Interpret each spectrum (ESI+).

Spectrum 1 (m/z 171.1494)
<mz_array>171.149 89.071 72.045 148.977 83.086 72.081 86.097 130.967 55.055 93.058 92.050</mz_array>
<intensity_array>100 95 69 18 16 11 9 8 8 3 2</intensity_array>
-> C9H19N2O+; most likely C9H18N2O as [M+H]+. No structure assigned. (p = 0.88). Observed at 38 s.
Assigned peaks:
  55.055 C4H7+
  72.045 C3H6NO+
  72.081 C4H10N+
  83.086 C6H11+
  86.097 C5H12N+
  89.071 C3H9N2O+
  171.149 precursor
Ranked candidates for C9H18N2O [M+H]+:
  3-Cyclohexyl-1,1-dimethylurea, CN(C)C(=O)NC1CCCCC1: 27%
  not listed: 73%

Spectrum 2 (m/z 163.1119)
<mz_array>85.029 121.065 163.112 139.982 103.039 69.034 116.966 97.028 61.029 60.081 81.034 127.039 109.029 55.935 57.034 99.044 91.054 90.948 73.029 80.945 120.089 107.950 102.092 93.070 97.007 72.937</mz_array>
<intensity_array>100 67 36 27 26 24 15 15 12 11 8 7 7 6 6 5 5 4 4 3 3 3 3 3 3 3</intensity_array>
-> C11H15O+; most likely C11H14O as [M+H]+. No structure assigned. Much of the strong signal is not assigned to this ion. Observed at 39 s.

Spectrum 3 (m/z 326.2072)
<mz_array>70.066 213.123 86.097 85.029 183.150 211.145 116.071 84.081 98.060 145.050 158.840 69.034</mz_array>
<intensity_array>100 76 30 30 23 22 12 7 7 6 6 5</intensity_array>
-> Tentatively Ile-Pro-Pro, CCC(C)C(N)C(=O)N1CCCC1C(=O)N1CCCC1C(=O)O or a related isomer (C16H27N3O4, [M+H]+). Class: Polypeptides. (p = 0.56). Observed at 37 s.
Assigned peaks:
  69.034 C4H5O+
  70.066 C4H8N+
  84.081 C5H10N+
  85.029 C4H5O2+
  86.097 C5H12N+
  98.060 C5H8NO+
  116.071 C5H10NO2+
  145.050 C6H9O4+
  183.150 C10H19N2O+
  211.145 C11H19N2O2+
  213.123 C10H17N2O3+
Ranked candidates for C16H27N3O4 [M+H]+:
  Ile-Pro-Pro, CCC(C)C(N)C(=O)N1CCCC1C(=O)N1CCCC1C(=O)O: 56%
  Leu-Pro-Pro, CC(C)CC(N)C(=O)N1CCCC1C(=O)N1CCCC1C(=O)O: 13%
  not listed: 31%

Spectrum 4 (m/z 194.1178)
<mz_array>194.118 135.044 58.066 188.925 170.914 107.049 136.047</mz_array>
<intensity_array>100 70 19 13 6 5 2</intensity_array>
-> Tentatively (4-carboxyphenyl)methyl-trimethylazanium, C[N+](C)(C)Cc1ccc(C(=O)O)cc1 or a related isomer (C11H16NO2, [M]+). Class: Benzene and substituted derivatives. (p = 0.52). Observed at 54 s.
Assigned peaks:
  58.066 C3H8N+
  107.049 C7H7O+
  135.044 C8H7O2+
  194.118 precursor
Ranked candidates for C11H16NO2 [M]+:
  (4-carboxyphenyl)methyl-trimethylazanium, C[N+](C)(C)Cc1ccc(C(=O)O)cc1: 43%
  (3-carboxyphenyl)methyl-trimethylazanium, C[N+](C)(C)Cc1cccc(C(=O)O)c1: 3%
  not listed: 54%

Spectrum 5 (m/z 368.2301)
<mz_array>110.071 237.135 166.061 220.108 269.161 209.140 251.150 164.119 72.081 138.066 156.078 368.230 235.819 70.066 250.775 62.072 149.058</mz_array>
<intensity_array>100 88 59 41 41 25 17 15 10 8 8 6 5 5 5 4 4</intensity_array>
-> Tentatively CC(C)CC(NC(=O)C(Cc1cnc[nH]1)NC(=O)C(N)C(C)C)C(=O)O or a related isomer (C17H29N5O4, [M+H]+). (p = 0.52). Observed at 69 s.
Assigned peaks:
  70.066 C4H8N+
  72.081 C4H10N+
  110.071 C5H8N3+
  138.066 C6H8N3O+
  156.078 C6H10N3O2+
  164.119 C9H14N3+
  166.061 C7H8N3O2+
  209.140 C10H17N4O+
  220.108 C11H14N3O2+
  237.135 C11H17N4O2+
  251.150 C12H19N4O2+
  269.161 C12H21N4O3+
  368.230 precursor
Ranked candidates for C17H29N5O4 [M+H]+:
  CCC(C)C(NC(=O)C(Cc1cnc[nH]1)NC(=O)C(N)C(C)C)C(=O)O: 12%
  CC(C)CC(NC(=O)C(Cc1cnc[nH]1)NC(=O)C(N)C(C)C)C(=O)O: 12%
  not listed: 76%

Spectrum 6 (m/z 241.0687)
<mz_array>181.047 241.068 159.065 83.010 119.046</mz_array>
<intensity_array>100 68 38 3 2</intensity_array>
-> [M+Na]+ of C9H14O6; best candidate, uncertain: triacetin, CC(=O)OCC(COC(C)=O)OC(C)=O. Class: Glycerolipids. (p = 0.69). Observed at 68 s.
Assigned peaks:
  159.065 C7H11O4+
  181.047 C7H10NaO4+
  241.068 precursor
Ranked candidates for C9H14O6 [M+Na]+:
  triacetin, CC(=O)OCC(COC(C)=O)OC(C)=O: 69%
  not listed: 31%

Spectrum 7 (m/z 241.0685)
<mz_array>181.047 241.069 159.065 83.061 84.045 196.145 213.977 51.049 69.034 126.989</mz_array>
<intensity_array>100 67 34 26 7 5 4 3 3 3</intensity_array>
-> Likely triacetin, CC(=O)OCC(COC(C)=O)OC(C)=O (C9H14O6, [M+Na]+). Class: Glycerolipids. (p = 0.81). Observed at 38 s.
Assigned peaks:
  159.065 C7H11O4+
  181.047 C7H10NaO4+
  241.069 precursor
Ranked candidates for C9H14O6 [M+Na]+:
  triacetin, CC(=O)OCC(COC(C)=O)OC(C)=O: 81%
  not listed: 19%

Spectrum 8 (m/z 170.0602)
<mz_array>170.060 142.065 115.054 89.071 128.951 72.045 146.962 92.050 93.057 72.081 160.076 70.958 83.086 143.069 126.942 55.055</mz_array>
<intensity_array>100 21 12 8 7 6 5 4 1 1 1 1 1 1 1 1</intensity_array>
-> [M+H-H2O]+ of C11H9NO2; best candidate, uncertain: Indoleacrylic acid, O=C(O)C=Cc1c[nH]c2ccccc12. (p = 0.61). Observed at 44 s.
Assigned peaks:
  115.054 C9H7+
  142.065 C10H8N+
  170.060 precursor
Ranked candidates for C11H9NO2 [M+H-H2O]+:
  Indoleacrylic acid, O=C(O)C=Cc1c[nH]c2ccccc12: 61%
  3-amino-2-naphthoic acid, Nc1cc2ccccc2cc1C(=O)O: 8%
  not listed: 31%

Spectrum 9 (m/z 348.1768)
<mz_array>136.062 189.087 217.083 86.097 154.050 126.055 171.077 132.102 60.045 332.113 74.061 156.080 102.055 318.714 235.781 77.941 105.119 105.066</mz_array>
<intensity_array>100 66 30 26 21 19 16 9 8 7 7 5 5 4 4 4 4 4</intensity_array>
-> C14H26N3O7+; most likely C14H25N3O7 as [M+H]+. No structure assigned. (p = 0.90). Observed at 41 s.
Assigned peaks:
  60.045 C2H6NO+
  74.061 C3H8NO+
  86.097 C5H12N+
  102.055 C4H8NO2+
  126.055 C6H8NO2+
  132.102 C6H14NO2+
  154.050 C7H8NO3+
  171.077 C7H11N2O3+
  189.087 C7H13N2O4+
  217.083 C8H13N2O5+
Ranked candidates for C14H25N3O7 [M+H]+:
  Ser-Glu-Ile, CCC(C)C(NC(=O)C(CCC(=O)O)NC(=O)C(N)CO)C(=O)O: 11%
  Ser-Glu-Leu, CC(C)CC(NC(=O)C(CCC(=O)O)NC(=O)C(N)CO)C(=O)O: 11%
  not listed: 78%

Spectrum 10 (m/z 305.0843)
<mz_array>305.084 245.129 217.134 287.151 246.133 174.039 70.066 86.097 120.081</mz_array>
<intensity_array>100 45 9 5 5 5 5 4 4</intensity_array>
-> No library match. Formula: undetermined. Small ions: 86.097 C5H12N+, 70.066 C4H8N+. Observed at 42 s.

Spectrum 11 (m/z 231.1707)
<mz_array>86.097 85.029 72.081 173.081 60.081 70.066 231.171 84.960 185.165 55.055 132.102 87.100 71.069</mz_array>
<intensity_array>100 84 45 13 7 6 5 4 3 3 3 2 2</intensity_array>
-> C11H23N2O3+; most likely C11H22N2O3 as [M+H]+. No structure assigned. Class: Carboxylic acids and derivatives. (p = 0.93). Observed at 42 s.
Assigned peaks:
  60.081 C3H10N+
  70.066 C4H8N+
  72.081 C4H10N+
  85.029 C4H5O2+
  86.097 C5H12N+
  231.171 precursor
Ranked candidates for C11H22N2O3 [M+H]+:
  H-Ile-Val-OH, CCC(C)C(N)C(=O)NC(C(=O)O)C(C)C: 11%
  Leucylvaline, CC(C)CC(N)C(=O)NC(C(=O)O)C(C)C: 5%
  not listed: 84%

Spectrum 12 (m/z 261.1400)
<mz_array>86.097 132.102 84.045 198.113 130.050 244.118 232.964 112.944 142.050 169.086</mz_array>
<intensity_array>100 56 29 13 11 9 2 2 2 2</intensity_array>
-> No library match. Formula: undetermined. Small ions: 132.102 C6H14NO2+, 86.097 C5H12N+, 84.045 C4H6NO+. Commonly read as 86.097 (leucine or isoleucine immonium), 84.045 (glutamate or glutamine fragment), though other structures fit. Observed at 53 s.

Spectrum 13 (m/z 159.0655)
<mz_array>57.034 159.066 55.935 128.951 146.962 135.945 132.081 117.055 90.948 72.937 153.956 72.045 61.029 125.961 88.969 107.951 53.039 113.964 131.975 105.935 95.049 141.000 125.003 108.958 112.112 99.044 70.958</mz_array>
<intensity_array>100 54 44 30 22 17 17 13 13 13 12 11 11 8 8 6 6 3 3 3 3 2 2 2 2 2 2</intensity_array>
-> Tentative composition C7H11O4+. May be an in-source fragment. Observed at 64 s.

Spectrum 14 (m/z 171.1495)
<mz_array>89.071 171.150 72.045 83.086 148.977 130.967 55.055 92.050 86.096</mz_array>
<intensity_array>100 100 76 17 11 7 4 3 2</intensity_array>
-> C9H19N2O+; most likely C9H18N2O as [M+H]+. No structure assigned. (p = 0.90). Observed at 68 s.
Assigned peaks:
  72.045 C3H6NO+
  83.086 C6H11+
  89.071 C3H9N2O+
  171.150 precursor
Ranked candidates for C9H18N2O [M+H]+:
  3-Cyclohexyl-1,1-dimethylurea, CN(C)C(=O)NC1CCCCC1: 28%
  not listed: 72%

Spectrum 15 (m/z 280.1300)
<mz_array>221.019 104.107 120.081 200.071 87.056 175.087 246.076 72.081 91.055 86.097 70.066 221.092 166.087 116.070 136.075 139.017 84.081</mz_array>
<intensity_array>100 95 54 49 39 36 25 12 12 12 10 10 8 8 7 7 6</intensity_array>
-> Tentatively asparaginyl-phenylalanine, NC(=O)CC(N)C(=O)NC(Cc1ccccc1)C(=O)O or a related isomer (C13H17N3O4, [M+H]+). Class: Carboxylic acids and derivatives. (p = 0.66). Observed at 39 s.
Assigned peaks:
  70.066 C4H8N+
  72.081 C4H10N+
  84.081 C5H10N+
  86.097 C5H12N+
  87.056 C3H7N2O+
  91.055 C7H7+
  104.107 C5H14NO+
  116.070 C5H10NO2+
  120.081 C8H10N+
  136.075 C8H10NO+
  166.087 C9H12NO2+
  175.087 C10H11N2O+
  200.071 C12H10NO2+
  221.092 C11H13N2O3+
Ranked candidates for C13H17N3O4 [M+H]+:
  asparaginyl-phenylalanine, NC(=O)CC(N)C(=O)NC(Cc1ccccc1)C(=O)O: 66%
  not listed: 34%

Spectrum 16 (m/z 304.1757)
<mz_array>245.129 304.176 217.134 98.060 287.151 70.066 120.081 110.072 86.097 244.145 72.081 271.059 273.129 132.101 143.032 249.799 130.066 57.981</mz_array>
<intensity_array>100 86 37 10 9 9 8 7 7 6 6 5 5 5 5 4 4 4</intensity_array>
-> Likely N=C(N)NCCCC1NC(=O)C(Cc2ccccc2)NC1=O or a close isomer (C15H21N5O2, [M+H]+). Class: Carboxylic acids and derivatives. (p = 0.73). Observed at 39 s.
Assigned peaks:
  70.066 C4H8N+
  72.081 C4H10N+
  86.097 C5H12N+
  98.060 C5H8NO+
  110.072 C5H8N3+
  120.081 C8H10N+
  130.066 C9H8N+
  132.101 C6H14NO2+
  217.134 C13H17N2O+
  244.145 C14H18N3O+
  245.129 C14H17N2O2+
  287.151 C15H19N4O2+
  304.176 precursor
Ranked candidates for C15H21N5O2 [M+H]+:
  N=C(N)NCCCC1NC(=O)C(Cc2ccccc2)NC1=O: 73%
  not listed: 27%

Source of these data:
Species: Mus musculus
MS platform: Q Exactive
Method: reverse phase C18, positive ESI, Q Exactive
Extract: methanol-water (1:1)
Material: stomach
Dataset: ABX 3D Mouse Plates 1-16
MassIVE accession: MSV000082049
